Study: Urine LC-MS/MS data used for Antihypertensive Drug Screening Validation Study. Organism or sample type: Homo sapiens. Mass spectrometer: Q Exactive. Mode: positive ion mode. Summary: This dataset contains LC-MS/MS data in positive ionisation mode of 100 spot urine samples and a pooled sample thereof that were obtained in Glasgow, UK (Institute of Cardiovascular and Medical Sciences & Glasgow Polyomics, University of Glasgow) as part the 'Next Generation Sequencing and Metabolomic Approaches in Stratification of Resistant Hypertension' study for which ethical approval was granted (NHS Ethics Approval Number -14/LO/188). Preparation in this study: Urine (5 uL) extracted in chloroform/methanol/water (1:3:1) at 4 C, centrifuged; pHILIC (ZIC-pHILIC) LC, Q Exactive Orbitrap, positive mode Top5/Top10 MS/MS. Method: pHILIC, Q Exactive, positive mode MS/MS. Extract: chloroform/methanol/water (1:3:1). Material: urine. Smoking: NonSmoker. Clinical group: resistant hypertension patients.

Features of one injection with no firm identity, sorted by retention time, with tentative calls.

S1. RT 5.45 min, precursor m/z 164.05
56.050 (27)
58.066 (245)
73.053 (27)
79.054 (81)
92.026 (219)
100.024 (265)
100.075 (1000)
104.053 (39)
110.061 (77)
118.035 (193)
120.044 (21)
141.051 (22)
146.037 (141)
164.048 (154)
No formula scored well. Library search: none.

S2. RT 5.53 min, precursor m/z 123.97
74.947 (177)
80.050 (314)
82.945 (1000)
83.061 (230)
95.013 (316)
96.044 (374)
No formula scored well. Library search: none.

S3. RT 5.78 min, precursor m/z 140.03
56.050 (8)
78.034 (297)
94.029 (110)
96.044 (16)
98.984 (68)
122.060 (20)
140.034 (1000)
No formula scored well. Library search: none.

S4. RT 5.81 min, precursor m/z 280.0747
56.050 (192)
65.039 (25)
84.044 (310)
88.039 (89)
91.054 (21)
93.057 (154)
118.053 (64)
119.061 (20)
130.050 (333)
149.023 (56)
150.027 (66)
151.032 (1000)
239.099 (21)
Small ions: 149.023 C8H5O3+, 88.039 C3H6NO2+, 84.044 C4H6NO+, 56.050 C3H6N+. No formula scored well. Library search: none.

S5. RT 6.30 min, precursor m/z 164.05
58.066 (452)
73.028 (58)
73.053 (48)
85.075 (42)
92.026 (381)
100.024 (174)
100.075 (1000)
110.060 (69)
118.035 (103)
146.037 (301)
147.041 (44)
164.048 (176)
Small ions: 73.028 C3H5O2+, 58.066 C3H8N+. No formula scored well. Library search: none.

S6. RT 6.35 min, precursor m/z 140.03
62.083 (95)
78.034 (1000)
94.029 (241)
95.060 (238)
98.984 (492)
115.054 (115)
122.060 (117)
No formula scored well. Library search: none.

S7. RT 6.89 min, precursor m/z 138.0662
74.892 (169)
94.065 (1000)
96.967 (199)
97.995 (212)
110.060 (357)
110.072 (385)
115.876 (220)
Small ions: 110.072 C5H8N3+, 110.060 C6H8NO+, 94.065 C6H8N+. No formula scored well. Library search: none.

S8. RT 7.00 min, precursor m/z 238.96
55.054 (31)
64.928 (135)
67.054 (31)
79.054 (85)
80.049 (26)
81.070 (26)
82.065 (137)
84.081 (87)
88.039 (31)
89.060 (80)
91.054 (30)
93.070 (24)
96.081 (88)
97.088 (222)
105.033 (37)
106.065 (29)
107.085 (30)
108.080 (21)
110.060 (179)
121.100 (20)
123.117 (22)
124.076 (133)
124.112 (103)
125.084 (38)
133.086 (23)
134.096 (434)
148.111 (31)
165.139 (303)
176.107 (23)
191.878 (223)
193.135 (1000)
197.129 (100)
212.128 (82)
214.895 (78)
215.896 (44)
No formula scored well. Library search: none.
